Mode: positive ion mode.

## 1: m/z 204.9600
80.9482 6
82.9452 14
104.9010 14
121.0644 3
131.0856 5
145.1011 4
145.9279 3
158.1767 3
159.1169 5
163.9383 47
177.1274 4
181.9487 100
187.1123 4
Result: Reads as inorganic or metal-containing ion. tR 0.6 min.

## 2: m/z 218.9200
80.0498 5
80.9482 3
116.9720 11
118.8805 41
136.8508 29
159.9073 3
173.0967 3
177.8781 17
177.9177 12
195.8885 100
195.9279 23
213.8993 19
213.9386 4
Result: Reads as inorganic or metal-containing ion. tR 0.6 min.

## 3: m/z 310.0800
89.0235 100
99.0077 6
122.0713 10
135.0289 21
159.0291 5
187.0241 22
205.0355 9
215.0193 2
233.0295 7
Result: By mass alone: 159.0291 C6H7O5+, 122.0713 C6H8N3+, 99.0077 C4H3O3+, 89.0235 C3H5O3+. Ranked ion formulas (unconfirmed): C9H17N3O7P+, score 0.35. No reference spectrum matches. tR 0.7 min.

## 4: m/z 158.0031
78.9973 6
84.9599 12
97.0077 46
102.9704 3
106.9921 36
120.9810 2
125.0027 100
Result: Reads as calcium adduct ion (CaC6H4N3+). tR 0.8 min.

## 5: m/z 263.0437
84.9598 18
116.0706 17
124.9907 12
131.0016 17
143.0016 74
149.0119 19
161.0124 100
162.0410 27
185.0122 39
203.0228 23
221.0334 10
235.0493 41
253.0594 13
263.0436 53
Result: Reads as metal adduct ion. tR 0.9 min.

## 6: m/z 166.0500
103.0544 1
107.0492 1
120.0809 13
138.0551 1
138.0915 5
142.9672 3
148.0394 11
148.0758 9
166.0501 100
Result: Ion formula probably C8H8NO3+. tR 0.9 min.

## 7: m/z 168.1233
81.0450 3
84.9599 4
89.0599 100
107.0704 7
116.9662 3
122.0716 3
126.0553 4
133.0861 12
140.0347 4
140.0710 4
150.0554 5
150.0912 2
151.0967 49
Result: Ion formula probably C6H18NO4+. Another ion of the same compound would help confirm this. tR 1.0 min.
Assigned peaks: 89.0599 C4H9O2+ loss of C2H9NO2; 107.0704 C4H11O3+ loss of C2H7NO; 133.0861 C6H13O3+ loss of H2O + NH3; 151.0967 C6H15O4+ loss of NH3

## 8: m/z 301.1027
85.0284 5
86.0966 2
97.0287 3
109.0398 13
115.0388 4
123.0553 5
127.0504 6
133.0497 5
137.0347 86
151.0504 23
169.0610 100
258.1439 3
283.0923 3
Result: Ion formula probably C12H17N2O7+. tR 1.0 min.
Assigned peaks: 85.0284 C4H5O2+; 109.0398 C5H5N2O+; 123.0553 C6H7N2O+; 127.0504 C5H7N2O2+; 133.0497 C5H9O4+; 137.0347 C6H5N2O2+; 151.0504 C7H7N2O2+; 169.0610 C7H9N2O3+

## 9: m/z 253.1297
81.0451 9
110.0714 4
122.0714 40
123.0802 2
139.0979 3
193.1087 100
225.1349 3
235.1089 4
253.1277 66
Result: Neutral losses: C2H4O2 to 193.1087. Ranked ion formulas (unconfirmed): C11H17N4O3+, score 0.83. If right, neutral C11H16N4O3, [M+H]+. Under C11H17N4O3+: peaks explained: 193.1087 C9H13N4O+, 122.0714 C6H8N3+, 110.0714 C5H8N3+, 81.0451 C4H5N2+. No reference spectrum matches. tR 1.1 min.

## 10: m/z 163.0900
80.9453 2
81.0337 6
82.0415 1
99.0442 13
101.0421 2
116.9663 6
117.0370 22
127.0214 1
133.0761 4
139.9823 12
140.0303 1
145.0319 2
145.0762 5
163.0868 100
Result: No formula scored well. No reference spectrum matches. tR 1.1 min.

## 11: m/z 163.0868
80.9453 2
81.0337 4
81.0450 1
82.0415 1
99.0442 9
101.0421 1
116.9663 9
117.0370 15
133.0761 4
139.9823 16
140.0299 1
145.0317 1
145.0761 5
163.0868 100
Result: Ion formula probably C9H11N2O+. tR 1.2 min.

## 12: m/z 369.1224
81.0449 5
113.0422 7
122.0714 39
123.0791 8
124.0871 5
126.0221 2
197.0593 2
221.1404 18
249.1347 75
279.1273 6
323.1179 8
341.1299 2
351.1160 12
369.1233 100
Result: Neutral losses: CH2O2 to 323.1179. By mass alone: 124.0871 C6H10N3+, 122.0714 C6H8N3+, 81.0449 C4H5N2+. Ranked ion formulas (unconfirmed): C15H21N4O5S+, score 0.21. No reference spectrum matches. tR 1.5 min.

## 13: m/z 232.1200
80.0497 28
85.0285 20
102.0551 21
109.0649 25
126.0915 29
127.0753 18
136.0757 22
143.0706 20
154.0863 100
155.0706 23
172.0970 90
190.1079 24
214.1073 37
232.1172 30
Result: Likely formula C10H17NO5 ([M+H]+, ion C10H18NO5+). tR 1.6 min.
Assigned peaks: 80.0497 C5H6N+; 85.0285 C4H5O2+; 102.0551 C4H8NO2+; 109.0649 C7H9O+; 126.0915 C7H12NO+; 127.0753 C7H11O2+; 136.0757 C8H10NO+ loss of C2H8O4; 143.0706 C7H11O3+ loss of C3H7NO2; 154.0863 C8H12NO2+ loss of C2H6O3; 155.0706 C8H11O3+ loss of C2H7NO2; 172.0970 C8H14NO3+ loss of C2H4O2; 190.1079 C8H16NO4+ loss of C2H2O; 214.1073 C10H16NO4+ loss of H2O; 232.1172 precursor

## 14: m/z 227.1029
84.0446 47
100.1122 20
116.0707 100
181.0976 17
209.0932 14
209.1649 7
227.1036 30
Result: Tentatively PyroGlu-Pro, O=C1CCC(C(=O)N2CCCC2C(=O)O)N1 or a related isomer (C10H14N2O4, [M+H]+). Class: Carboxylic acids and derivatives. tR 1.8 min.
Assigned peaks: 84.0446 C4H6NO+; 116.0707 C5H10NO2+; 181.0976 C9H13N2O2+ loss of CH2O2; 209.0932 C10H13N2O3+ loss of H2O; 227.1036 precursor
Possible structures for C10H14N2O4 [M+H]+ (probability): PyroGlu-Pro, O=C1CCC(C(=O)N2CCCC2C(=O)O)N1 0.53; CC1=NC(C(=O)N2CCCC2C(=O)O)CO1 0.05; Cyclo(Pro-Glu), O=C(O)CCC1NC(=O)C2CCCN2C1=O 0.03; something else 0.39

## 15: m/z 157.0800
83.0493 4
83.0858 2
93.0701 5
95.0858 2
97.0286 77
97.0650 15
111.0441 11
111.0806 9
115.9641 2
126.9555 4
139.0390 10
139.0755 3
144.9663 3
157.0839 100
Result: By mass alone: 93.0701 C7H9+. No formula scored well. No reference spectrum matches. tR 1.8 min.

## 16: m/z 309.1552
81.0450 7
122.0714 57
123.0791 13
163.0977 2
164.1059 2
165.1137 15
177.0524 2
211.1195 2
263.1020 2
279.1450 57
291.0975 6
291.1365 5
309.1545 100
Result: Ion formula probably C14H21N4O4+. A better scan would help confirm this. tR 2.2 min.
Assigned peaks: 81.0450 C4H5N2+; 122.0714 C6H8N3+; 123.0791 C6H9N3+•; 165.1137 C8H13N4+; 279.1450 C13H19N4O3+ loss of CH2O; 309.1545 precursor

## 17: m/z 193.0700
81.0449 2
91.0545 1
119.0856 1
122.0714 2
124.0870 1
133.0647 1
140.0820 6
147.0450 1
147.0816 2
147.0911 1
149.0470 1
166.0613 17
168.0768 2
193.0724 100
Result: Likely formula C8H8N4O2 ([M+H]+, ion C8H9N4O2+). tR 2.3 min.
Assigned peaks: 81.0449 C4H5N2+; 122.0714 C6H8N3+ loss of C2HNO2; 166.0613 C7H8N3O2+ loss of HCN; 193.0724 precursor

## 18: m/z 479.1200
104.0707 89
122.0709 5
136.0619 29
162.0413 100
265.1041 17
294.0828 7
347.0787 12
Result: Neutral losses: C5H8O4 to 347.0787. By mass alone: 162.0413 C6H4N5O+, 136.0619 C5H6N5+, 104.0707 C4H10NO2+. Often a marker: 136.0619 (protonated adenine); isomers are possible. No formula scored well. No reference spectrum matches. tR 2.4 min.

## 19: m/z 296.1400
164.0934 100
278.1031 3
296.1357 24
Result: Ion formula probably C17H18N3O2+. tR 2.4 min.

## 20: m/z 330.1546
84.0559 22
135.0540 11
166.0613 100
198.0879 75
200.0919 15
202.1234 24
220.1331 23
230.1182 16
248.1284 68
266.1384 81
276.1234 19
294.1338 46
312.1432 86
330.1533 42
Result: Likely formula C15H23NO7 ([M+H]+, ion C15H24NO7+). tR 2.4 min.

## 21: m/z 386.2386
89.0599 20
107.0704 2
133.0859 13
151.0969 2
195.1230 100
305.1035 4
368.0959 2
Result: Ion formula probably C16H36NO9+. tR 2.6 min.
Assigned peaks: 89.0599 C4H9O2+; 133.0859 C6H13O3+; 195.1230 C8H19O5+

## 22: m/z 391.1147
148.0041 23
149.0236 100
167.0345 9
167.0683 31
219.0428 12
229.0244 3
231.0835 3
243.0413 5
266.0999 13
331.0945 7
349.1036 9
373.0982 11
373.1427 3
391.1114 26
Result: Likely formula C13H24N2O8S ([M+Na]+, ion C13H24N2NaO8S+). Another ion of the same compound would help confirm this. tR 2.7 min.
Assigned peaks: 149.0236 C8H5O3+; 167.0345 C8H7O4+; 167.0683 C7H12NaO3+; 219.0428 C7H11N2O4S+; 243.0413 C7H12N2NaO4S+; 266.0999 C11H17NNaO5+; 331.0945 C11H20N2NaO6S+ loss of C2H4O2; 349.1036 C11H22N2NaO7S+ loss of C2H2O; 391.1114 precursor

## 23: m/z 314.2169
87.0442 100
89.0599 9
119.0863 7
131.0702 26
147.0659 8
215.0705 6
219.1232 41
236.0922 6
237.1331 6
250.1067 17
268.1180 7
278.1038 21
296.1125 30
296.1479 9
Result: By mass alone: 89.0599 C4H9O2+, 87.0442 C4H7O2+. No formula scored well. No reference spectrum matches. tR 2.7 min.

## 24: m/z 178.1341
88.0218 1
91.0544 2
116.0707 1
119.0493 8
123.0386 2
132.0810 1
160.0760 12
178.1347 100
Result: Ion formula probably C10H16N3+. The call may need more than this one scan. tR 2.7 min.

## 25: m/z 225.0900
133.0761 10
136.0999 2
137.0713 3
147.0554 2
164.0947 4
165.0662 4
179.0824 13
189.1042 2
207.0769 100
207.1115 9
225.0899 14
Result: Likely formula C10H12N2O4 ([M+H]+, ion C10H13N2O4+). tR 2.9 min.
Assigned peaks: 133.0761 C8H9N2+ loss of C2H4O4; 179.0824 C9H11N2O2+ loss of CH2O2; 207.0769 C10H11N2O3+ loss of H2O; 225.0899 precursor

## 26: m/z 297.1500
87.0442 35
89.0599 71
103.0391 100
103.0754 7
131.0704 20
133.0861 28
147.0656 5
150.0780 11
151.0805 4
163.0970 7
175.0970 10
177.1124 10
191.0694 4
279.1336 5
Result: Reads as magnesium adduct ion (MgC10H24N3O4Na+). tR 2.9 min.

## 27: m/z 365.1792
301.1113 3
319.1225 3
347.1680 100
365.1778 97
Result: Neutral losses: H2O to 347.1680. Ranked ion formulas (unconfirmed): C20H29O4S+, score 0.11. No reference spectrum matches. tR 3.0 min.

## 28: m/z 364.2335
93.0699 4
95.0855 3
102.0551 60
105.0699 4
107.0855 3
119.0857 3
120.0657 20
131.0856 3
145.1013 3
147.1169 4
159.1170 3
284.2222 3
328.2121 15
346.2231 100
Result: Ion formula probably C17H34NO7+. tR 3.1 min.
Assigned peaks: 102.0551 C4H8NO2+; 105.0699 C8H9+; 120.0657 C4H10NO3+; 147.1169 C11H15+; 328.2121 C17H30NO5+ loss of 2 H2O; 346.2231 C17H32NO6+ loss of H2O

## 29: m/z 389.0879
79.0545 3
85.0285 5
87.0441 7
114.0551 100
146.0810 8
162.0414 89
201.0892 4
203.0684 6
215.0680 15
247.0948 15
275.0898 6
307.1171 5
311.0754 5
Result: By mass alone: 162.0414 C6H4N5O+, 146.0810 C6H12NO3+, 114.0551 C5H8NO2+, 87.0441 C4H7O2+. Ranked ion formulas (unconfirmed): C12H17N6O7S+, score 0.10. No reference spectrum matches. tR 3.2 min.

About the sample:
Species: Pseudo-nitzschia delicatissima
Instrument: Q-Exactive
Extract: filtered (DOM)
Material: culture dissolved organic matter
Project: Pseudonitzschia Metabolomes
Keywords: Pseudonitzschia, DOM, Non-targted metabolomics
